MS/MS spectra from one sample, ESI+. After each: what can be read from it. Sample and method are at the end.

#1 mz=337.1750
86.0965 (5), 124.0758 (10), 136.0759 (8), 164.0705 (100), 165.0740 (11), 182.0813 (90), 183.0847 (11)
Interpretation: C17H25N2O5+; most likely C17H24N2O5 as [M+H]+. No structure assigned. Another ion of the same compound would help confirm this. Retention 2.7 min.
Assigned peaks: 86.0965 C5H12N+ | 124.0758 C7H10NO+ | 136.0759 C8H10NO+ | 164.0705 C9H10NO2+ | 182.0813 C9H12NO3+

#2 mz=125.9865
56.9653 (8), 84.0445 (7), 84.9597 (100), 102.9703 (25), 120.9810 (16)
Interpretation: Likely calcium adduct ion: CaC3H4NO2+. Retention 2.7 min.

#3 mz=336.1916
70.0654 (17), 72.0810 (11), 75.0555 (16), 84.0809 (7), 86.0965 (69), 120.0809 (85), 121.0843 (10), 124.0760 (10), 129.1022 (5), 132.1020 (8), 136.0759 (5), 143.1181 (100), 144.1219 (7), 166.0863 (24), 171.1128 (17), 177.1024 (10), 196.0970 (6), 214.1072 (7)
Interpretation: Tentatively Gly-Leu-Phe, CC(C)CC(NC(=O)CN)C(=O)NC(Cc1ccccc1)C(=O)O or a related isomer (C17H25N3O4, [M+H]+). Retention 2.5 min.
Candidates for C17H25N3O4 [M+H]+, with the chance of each: Gly-Leu-Phe, CC(C)CC(NC(=O)CN)C(=O)NC(Cc1ccccc1)C(=O)O 0.29 | Gly-Phe-Leu, CC(C)CC(NC(=O)C(Cc1ccccc1)NC(=O)CN)C(=O)O 0.05 | Gly-Phe-Ile, CCC(C)C(NC(=O)C(Cc1ccccc1)NC(=O)CN)C(=O)O 0.05 | Gly-Ile-Phe, CCC(C)C(NC(=O)CN)C(=O)NC(Cc1ccccc1)C(=O)O 0.05 | other 0.56
Assigned peaks: 70.0654 C4H8N+ | 72.0810 C4H10N+ | 75.0555 C2H7N2O+ | 84.0809 C5H10N+ | 86.0965 C5H12N+ | 120.0809 C8H10N+ | 124.0760 C7H10NO+ | 129.1022 C6H13N2O+ | 132.1020 C6H14NO2+ | 136.0759 C8H10NO+ | 143.1181 C7H15N2O+ | 166.0863 C9H12NO2+ | 171.1128 C8H15N2O2+ | 177.1024 C10H13N2O+ | 196.0970 C10H14NO3+ | 214.1072 C10H16NO4+

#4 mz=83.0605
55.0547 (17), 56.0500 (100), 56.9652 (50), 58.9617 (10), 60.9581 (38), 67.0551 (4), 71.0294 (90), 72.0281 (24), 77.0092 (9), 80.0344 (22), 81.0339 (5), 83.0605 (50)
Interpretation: The ion is C4H7N2+. A better scan would help confirm this. Much of the strong signal is not assigned to this ion. Retention 2.7 min.

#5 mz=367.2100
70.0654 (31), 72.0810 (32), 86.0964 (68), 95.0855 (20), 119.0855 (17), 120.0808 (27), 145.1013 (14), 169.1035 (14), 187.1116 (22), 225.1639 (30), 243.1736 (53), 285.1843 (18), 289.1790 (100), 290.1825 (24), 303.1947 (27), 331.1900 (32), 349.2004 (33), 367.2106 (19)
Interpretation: Precursor loses H2O to 349.2004, 2 H2O to 331.1900, CH2O2 + H2O to 303.1947. Small ions: 145.1013 C11H13+, 120.0808 C8H10N+, 119.0855 C9H11+, 95.0855 C7H11+, 86.0964 C5H12N+, 72.0810 C4H10N+, 70.0654 C4H8N+. Possible markers: 120.0808 (phenylalanine immonium), 86.0964 (leucine or isoleucine immonium), 70.0654 (proline immonium). No formula scored well. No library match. Retention 2.7 min.

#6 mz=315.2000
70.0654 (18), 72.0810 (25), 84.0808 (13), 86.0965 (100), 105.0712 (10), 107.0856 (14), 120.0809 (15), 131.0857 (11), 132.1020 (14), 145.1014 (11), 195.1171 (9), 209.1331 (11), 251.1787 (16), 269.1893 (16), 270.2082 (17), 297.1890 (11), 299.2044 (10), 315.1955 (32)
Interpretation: Precursor loses H2O to 297.1890. Small ions: 107.0856 C8H11+, 105.0712 C8H9+, 86.0965 C5H12N+, 84.0808 C5H10N+, 72.0810 C4H10N+, 70.0654 C4H8N+. Possible markers: 86.0965 (leucine or isoleucine immonium), 70.0654 (proline immonium). No formula scored well. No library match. Retention 2.7 min.

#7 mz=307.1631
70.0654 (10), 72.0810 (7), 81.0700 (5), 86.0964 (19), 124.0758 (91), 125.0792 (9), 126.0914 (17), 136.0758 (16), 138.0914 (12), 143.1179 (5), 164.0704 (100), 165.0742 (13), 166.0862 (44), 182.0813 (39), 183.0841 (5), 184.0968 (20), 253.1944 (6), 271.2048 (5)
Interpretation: Ion formula probably C16H23N2O4+. A better scan would help confirm this. Retention 2.8 min.
Assigned peaks: 70.0654 C4H8N+ | 72.0810 C4H10N+ | 81.0700 C6H9+ | 86.0964 C5H12N+ | 124.0758 C7H10NO+ | 126.0914 C7H12NO+ | 136.0758 C8H10NO+ | 138.0914 C8H12NO+ | 143.1179 C7H15N2O+ | 164.0704 C9H10NO2+ | 166.0862 C9H12NO2+ | 182.0813 C9H12NO3+ | 184.0968 C9H14NO3+

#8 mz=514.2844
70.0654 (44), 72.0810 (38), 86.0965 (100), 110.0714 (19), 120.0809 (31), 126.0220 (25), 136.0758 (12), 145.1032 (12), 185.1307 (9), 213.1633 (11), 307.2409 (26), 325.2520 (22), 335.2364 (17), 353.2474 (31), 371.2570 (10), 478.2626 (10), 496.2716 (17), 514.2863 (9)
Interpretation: Tentatively CC(CCC(=O)NCCS(=O)(=O)O)C1CCC2C3C(O)CC4CC(O)CCC4(C)C3CC(=O)C12C or a related isomer (C26H43NO7S, [M+H]+). Class: Steroids and steroid derivatives. A better scan would help confirm this. Retention 2.8 min.
Candidates for C26H43NO7S [M+H]+, with the chance of each: CC(CCC(=O)NCCS(=O)(=O)O)C1CCC2C3C(O)CC4CC(O)CCC4(C)C3CC(=O)C12C 0.38 | other 0.62
Assigned peaks: 70.0654 C4H8N+ | 72.0810 C4H10N+ | 86.0965 C5H12N+ | 120.0809 C8H10N+ | 126.0220 C2H8NO3S+ | 136.0758 C8H10NO+ | 213.1633 C16H21+ | 307.2409 C23H31+ | 325.2520 C23H33O+ | 335.2364 C24H31O+ | 353.2474 C24H33O2+ | 371.2570 C24H35O3+ | 478.2626 C26H40NO5S+ | 496.2716 C26H42NO6S+ | 514.2863 C26H44NO7S+ (precursor)

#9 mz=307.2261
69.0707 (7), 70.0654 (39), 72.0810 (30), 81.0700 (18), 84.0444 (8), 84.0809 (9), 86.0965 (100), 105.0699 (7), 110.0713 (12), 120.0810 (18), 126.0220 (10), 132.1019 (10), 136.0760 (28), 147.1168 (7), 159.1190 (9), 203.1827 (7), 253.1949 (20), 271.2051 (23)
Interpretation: Precursor loses 2 H2O to 271.2051, 3 H2O to 253.1949. Small ions: 147.1168 C11H15+, 105.0699 C8H9+, 86.0965 C5H12N+, 84.0809 C5H10N+, 84.0444 C4H6NO+, 81.0700 C6H9+, 72.0810 C4H10N+, 70.0654 C4H8N+, 69.0707 C5H9+. Possible markers: 86.0965 (leucine or isoleucine immonium), 70.0654 (proline immonium). No formula scored well. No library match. Retention 2.5 min.

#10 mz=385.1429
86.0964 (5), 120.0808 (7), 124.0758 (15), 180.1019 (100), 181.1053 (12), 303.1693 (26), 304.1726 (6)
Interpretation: Small ions: 120.0808 C8H10N+. Ranked ion formulas (unconfirmed): C17H25N2O6S+, score 0.20. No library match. Retention 2.8 min.

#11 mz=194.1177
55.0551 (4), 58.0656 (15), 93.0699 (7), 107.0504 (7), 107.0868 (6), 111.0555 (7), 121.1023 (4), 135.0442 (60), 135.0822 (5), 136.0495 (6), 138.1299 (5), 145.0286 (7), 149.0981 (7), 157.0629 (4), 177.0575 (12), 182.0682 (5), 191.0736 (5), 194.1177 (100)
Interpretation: C11H16NO2+; most likely C11H15NO2 as [M+H]+. No structure assigned. Retention 2.6 min.
Assigned peaks: 55.0551 C4H7+ | 58.0656 C3H8N+ | 93.0699 C7H9+ | 107.0504 C7H7O+ | 107.0868 C8H11+ | 121.1023 C9H13+ | 135.0442 C8H7O2+ | 194.1177 C11H16NO2+ (precursor)

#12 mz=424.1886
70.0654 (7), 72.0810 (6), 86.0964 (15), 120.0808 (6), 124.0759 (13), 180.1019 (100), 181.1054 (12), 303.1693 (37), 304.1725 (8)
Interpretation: Small ions: 120.0808 C8H10N+, 86.0964 C5H12N+, 72.0810 C4H10N+, 70.0654 C4H8N+. Possible markers: 86.0964 (leucine or isoleucine immonium). Ranked ion formulas (unconfirmed): C20H30N3O5S+, score 0.11. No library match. Retention 2.8 min.

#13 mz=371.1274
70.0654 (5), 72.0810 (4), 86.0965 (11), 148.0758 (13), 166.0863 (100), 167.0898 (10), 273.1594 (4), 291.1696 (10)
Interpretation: Small ions: 86.0965 C5H12N+, 70.0654 C4H8N+. Ranked ion formulas (unconfirmed): C16H23N2O6S+, score 0.21. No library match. Retention 2.6 min.

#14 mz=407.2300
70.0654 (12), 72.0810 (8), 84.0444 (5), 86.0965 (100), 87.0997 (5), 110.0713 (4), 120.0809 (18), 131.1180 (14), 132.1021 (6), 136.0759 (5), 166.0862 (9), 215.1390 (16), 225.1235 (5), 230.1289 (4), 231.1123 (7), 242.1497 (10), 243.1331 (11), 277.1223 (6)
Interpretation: Tentatively Leu-Gln-Phe, CC(C)CC(N)C(=O)NC(CCC(N)=O)C(=O)NC(Cc1ccccc1)C(=O)O or a related isomer (C20H30N4O5, [M+H]+). Class: Polypeptides. Retention 2.5 min.
Candidates for C20H30N4O5 [M+H]+, with the chance of each: Ile-Gln-Phe, CCC(C)C(N)C(=O)NC(CCC(N)=O)C(=O)NC(Cc1ccccc1)C(=O)O 0.30 | Leu-Gln-Phe, CC(C)CC(N)C(=O)NC(CCC(N)=O)C(=O)NC(Cc1ccccc1)C(=O)O 0.11 | other 0.59
Assigned peaks: 70.0654 C4H8N+ | 72.0810 C4H10N+ | 84.0444 C4H6NO+ | 86.0965 C5H12N+ | 110.0713 C5H8N3+ | 120.0809 C8H10N+ | 131.1180 C6H15N2O+ | 132.1021 C6H14NO2+ | 136.0759 C8H10NO+ | 166.0862 C9H12NO2+ | 215.1390 C10H19N2O3+ | 225.1235 C11H17N2O3+ | 230.1289 C13H16N3O+ | 231.1123 C13H15N2O2+ | 242.1497 C11H20N3O3+ | 243.1331 C11H19N2O4+

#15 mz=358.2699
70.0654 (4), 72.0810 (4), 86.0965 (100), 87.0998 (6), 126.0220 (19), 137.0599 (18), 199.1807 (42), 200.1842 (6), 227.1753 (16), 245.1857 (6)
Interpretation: C18H36N3O4+; most likely C18H35N3O4 as [M+H]+. No structure assigned. Retention 2.8 min.
Candidates for C18H35N3O4 [M+H]+, with the chance of each: Leu-leu-leu, CC(C)CC(N)C(=O)NC(CC(C)C)C(=O)NC(CC(C)C)C(=O)O 0.15 | Ile-Ile-Ile, CCC(C)C(N)C(=O)NC(C(=O)NC(C(=O)O)C(C)CC)C(C)CC 0.04 | other 0.81
Assigned peaks: 70.0654 C4H8N+ | 72.0810 C4H10N+ | 86.0965 C5H12N+ | 137.0599 C8H9O2+ | 199.1807 C11H23N2O+ | 227.1753 C12H23N2O2+ | 245.1857 C12H25N2O3+

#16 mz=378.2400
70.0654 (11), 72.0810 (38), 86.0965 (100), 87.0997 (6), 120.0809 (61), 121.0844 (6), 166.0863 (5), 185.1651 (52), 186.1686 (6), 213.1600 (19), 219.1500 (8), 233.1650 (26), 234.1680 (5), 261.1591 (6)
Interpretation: Tentatively Val-Ile-Phe, CCC(C)C(NC(=O)C(N)C(C)C)C(=O)NC(Cc1ccccc1)C(=O)O or a related isomer (C20H31N3O4, [M+H]+). Class: Polypeptides. Retention 2.6 min.
Candidates for C20H31N3O4 [M+H]+, with the chance of each: Val-Leu-Phe, CC(C)CC(NC(=O)C(N)C(C)C)C(=O)NC(Cc1ccccc1)C(=O)O 0.19 | Val-Ile-Phe, CCC(C)C(NC(=O)C(N)C(C)C)C(=O)NC(Cc1ccccc1)C(=O)O 0.08 | other 0.73
Assigned peaks: 70.0654 C4H8N+ | 72.0810 C4H10N+ | 86.0965 C5H12N+ | 120.0809 C8H10N+ | 166.0863 C9H12NO2+ | 185.1651 C10H21N2O+ | 213.1600 C11H21N2O2+ | 219.1500 C13H19N2O+ | 233.1650 C14H21N2O+ | 261.1591 C15H21N2O2+

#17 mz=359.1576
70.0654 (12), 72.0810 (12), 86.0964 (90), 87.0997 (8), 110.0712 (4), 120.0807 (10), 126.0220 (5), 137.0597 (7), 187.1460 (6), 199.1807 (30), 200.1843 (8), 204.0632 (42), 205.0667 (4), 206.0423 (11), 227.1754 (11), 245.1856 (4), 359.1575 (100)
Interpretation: C17H24N2NaO5+; most likely C17H24N2O5 as [M+Na]+. No structure assigned. Retention 2.7 min.
Assigned peaks: 70.0654 C4H8N+ | 72.0810 C4H10N+ | 86.0964 C5H12N+ | 120.0807 C8H10N+ | 137.0597 C8H9O2+ | 204.0632 C9H11NNaO3+ | 206.0423 C8H9NNaO4+ | 359.1575 C17H24N2NaO5+ (precursor)

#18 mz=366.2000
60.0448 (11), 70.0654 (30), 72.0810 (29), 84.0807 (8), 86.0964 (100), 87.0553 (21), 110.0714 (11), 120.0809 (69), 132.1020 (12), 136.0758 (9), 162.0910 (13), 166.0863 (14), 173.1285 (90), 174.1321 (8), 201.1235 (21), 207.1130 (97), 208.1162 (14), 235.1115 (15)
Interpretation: Tentatively Ser-Ile-Phe, CCC(C)C(NC(=O)C(N)CO)C(=O)NC(Cc1ccccc1)C(=O)O or a related isomer (C18H27N3O5, [M+H]+). Class: Polypeptides. Retention 2.5 min.
Candidates for C18H27N3O5 [M+H]+, with the chance of each: Leu-Ser-Phe, CC(C)CC(N)C(=O)NC(CO)C(=O)NC(Cc1ccccc1)C(=O)O 0.04 | Ser-Phe-Ile, CCC(C)C(NC(=O)C(Cc1ccccc1)NC(=O)C(N)CO)C(=O)O 0.03 | Ser-Ile-Phe, CCC(C)C(NC(=O)C(N)CO)C(=O)NC(Cc1ccccc1)C(=O)O 0.03 | other 0.90
Assigned peaks: 60.0448 C2H6NO+ | 70.0654 C4H8N+ | 72.0810 C4H10N+ | 84.0807 C5H10N+ | 86.0964 C5H12N+ | 87.0553 C3H7N2O+ | 110.0714 C5H8N3+ | 120.0809 C8H10N+ | 132.1020 C6H14NO2+ | 136.0758 C8H10NO+ | 162.0910 C10H12NO+ | 166.0863 C9H12NO2+ | 173.1285 C8H17N2O2+ | 201.1235 C9H17N2O3+ | 207.1130 C11H15N2O2+ | 235.1115 C17H15O+

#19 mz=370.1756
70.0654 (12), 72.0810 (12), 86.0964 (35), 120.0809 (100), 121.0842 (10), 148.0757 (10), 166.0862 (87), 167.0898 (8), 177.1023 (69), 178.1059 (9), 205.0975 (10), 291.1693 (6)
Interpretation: Tentatively Gly-Phe-Phe, NCC(=O)NC(Cc1ccccc1)C(=O)NC(Cc1ccccc1)C(=O)O or a related isomer (C20H23N3O4, [M+H]+). Class: Carboxylic acids and derivatives. Retention 2.8 min.
Candidates for C20H23N3O4 [M+H]+, with the chance of each: Gly-Phe-Phe, NCC(=O)NC(Cc1ccccc1)C(=O)NC(Cc1ccccc1)C(=O)O 0.66 | Phe-Gly-Phe, NC(Cc1ccccc1)C(=O)NCC(=O)NC(Cc1ccccc1)C(=O)O 0.05 | other 0.29
Assigned peaks: 70.0654 C4H8N+ | 72.0810 C4H10N+ | 86.0964 C5H12N+ | 120.0809 C8H10N+ | 148.0757 C9H10NO+ | 166.0862 C9H12NO2+ | 177.1023 C10H13N2O+ | 205.0975 C11H13N2O2+

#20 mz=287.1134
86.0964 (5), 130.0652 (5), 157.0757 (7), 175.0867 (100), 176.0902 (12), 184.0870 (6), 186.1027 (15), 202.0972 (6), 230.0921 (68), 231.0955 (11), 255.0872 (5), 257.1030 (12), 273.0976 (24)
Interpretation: Ion formula probably C14H15N4O3+. Retention 2.8 min.
Assigned peaks: 130.0652 C9H8N+ | 157.0757 C10H9N2+ | 175.0867 C10H11N2O+ | 184.0870 C11H10N3+ | 186.1027 C11H12N3+ | 202.0972 C11H12N3O+ | 230.0921 C12H12N3O2+ | 255.0872 C13H11N4O2+ | 257.1030 C13H13N4O2+ | 273.0976 C13H13N4O3+

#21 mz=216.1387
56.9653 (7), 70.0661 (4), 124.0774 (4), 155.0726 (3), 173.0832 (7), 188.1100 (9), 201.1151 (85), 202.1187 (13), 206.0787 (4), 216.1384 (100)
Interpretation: C14H18NO+; most likely C14H17NO as [M+H]+. No structure assigned. Retention 2.7 min.
Candidates for C14H17NO [M+H]+, with the chance of each: 6-methoxy-4a-methyl-1,2,3,4-tetrahydrocarbazole, COc1ccc2c(c1)C1(C)CCCCC1=N2 0.06 | 7-methoxy-9-methyl-1,2,3,4-tetrahydrocarbazole, COc1ccc2c3c(n(C)c2c1)CCCC3 0.05 | 8-methoxy-5-methyl-2,3,4,9-tetrahydro-1H-carbazole, COc1ccc(C)c2c3c([nH]c12)CCCC3 0.05 | COc1cc2c3c(c1)c(C)c(C)n3CCC2 0.04 | 8-methoxy-9-methyl-1,2,3,4-tetrahydrocarbazole, COc1cccc2c3c(n(C)c12)CCCC3 0.04 | other 0.76
Assigned peaks: 70.0661 C4H8N+ | 216.1384 C14H18NO+ (precursor)

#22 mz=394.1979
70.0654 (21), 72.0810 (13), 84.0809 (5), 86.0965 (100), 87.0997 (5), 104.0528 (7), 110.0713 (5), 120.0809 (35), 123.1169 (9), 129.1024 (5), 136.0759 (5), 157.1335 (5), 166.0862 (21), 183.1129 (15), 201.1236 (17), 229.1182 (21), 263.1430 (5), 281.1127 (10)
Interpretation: C19H28N3O6+; most likely C19H27N3O6 as [M+H]+. No structure assigned. Retention 2.5 min.
Candidates for C19H27N3O6 [M+H]+, with the chance of each: Ile-Asp-Phe, CCC(C)C(N)C(=O)NC(CC(=O)O)C(=O)NC(Cc1ccccc1)C(=O)O 0.30 | Leu-Asp-Phe, CC(C)CC(N)C(=O)NC(CC(=O)O)C(=O)NC(Cc1ccccc1)C(=O)O 0.12 | other 0.58
Assigned peaks: 70.0654 C4H8N+ | 72.0810 C4H10N+ | 84.0809 C5H10N+ | 86.0965 C5H12N+ | 110.0713 C5H8N3+ | 120.0809 C8H10N+ | 123.1169 C9H15+ | 129.1024 C6H13N2O+ | 136.0759 C8H10NO+ | 157.1335 C8H17N2O+ | 166.0862 C9H12NO2+ | 183.1129 C9H15N2O2+ | 201.1236 C9H17N2O3+ | 229.1182 C10H17N2O4+ | 281.1127 C13H17N2O5+

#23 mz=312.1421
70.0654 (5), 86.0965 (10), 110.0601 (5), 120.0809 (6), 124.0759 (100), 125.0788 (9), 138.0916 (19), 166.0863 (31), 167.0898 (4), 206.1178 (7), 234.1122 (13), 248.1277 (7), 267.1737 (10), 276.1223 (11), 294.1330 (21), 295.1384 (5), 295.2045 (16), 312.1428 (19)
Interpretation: Ion formula probably C15H22NO6+. A better scan would help confirm this. Retention 2.7 min.
Assigned peaks: 70.0654 C4H8N+ | 86.0965 C5H12N+ | 110.0601 C6H8NO+ | 120.0809 C8H10N+ | 124.0759 C7H10NO+ | 138.0916 C8H12NO+ | 166.0863 C9H12NO2+ | 206.1178 C12H16NO2+ | 234.1122 C13H16NO3+ | 248.1277 C14H18NO3+ | 276.1223 C15H18NO4+ | 294.1330 C15H20NO5+ | 312.1428 C15H22NO6+ (precursor)

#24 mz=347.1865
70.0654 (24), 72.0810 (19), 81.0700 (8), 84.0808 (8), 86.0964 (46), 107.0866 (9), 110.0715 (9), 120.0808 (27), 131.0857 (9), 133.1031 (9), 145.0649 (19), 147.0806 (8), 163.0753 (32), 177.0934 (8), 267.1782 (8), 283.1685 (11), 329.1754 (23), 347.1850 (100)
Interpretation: Precursor loses H2O to 329.1754. Small ions: 131.0857 C10H11+, 120.0808 C8H10N+, 107.0866 C8H11+, 86.0964 C5H12N+, 84.0808 C5H10N+, 81.0700 C6H9+, 72.0810 C4H10N+, 70.0654 C4H8N+. Possible markers: 120.0808 (phenylalanine immonium), 86.0964 (leucine or isoleucine immonium), 84.0808 (lysine or pipecolate immonium). No formula scored well. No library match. Retention 2.6 min.

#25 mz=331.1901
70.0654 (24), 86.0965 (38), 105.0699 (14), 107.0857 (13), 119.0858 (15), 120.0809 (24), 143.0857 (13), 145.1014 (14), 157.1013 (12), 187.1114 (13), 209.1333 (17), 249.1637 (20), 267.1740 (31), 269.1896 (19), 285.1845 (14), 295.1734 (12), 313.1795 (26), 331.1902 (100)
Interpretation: Precursor loses H2O to 313.1795, CH2O2 to 285.1845, CH2O2 + H2O to 267.1740. Small ions: 157.1013 C12H13+, 145.1014 C11H13+, 143.0857 C11H11+, 120.0809 C8H10N+, 119.0858 C9H11+, 107.0857 C8H11+, 105.0699 C8H9+, 86.0965 C5H12N+, 70.0654 C4H8N+. Possible markers: 120.0809 (phenylalanine immonium), 86.0965 (leucine or isoleucine immonium), 70.0654 (proline immonium). No formula scored well. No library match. Retention 2.6 min.

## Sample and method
Species: Mus musculus
Acquired on: Q Exactive
This injection: material: feces; genotype: Ldlr knockout; time: age 11.5 weeks; treatment: intermittent hypoxia and hypercapnia; method: RPLC positive mode Q Exactive; health: obstructive sleep apnea model; medium: high-fat diet
Data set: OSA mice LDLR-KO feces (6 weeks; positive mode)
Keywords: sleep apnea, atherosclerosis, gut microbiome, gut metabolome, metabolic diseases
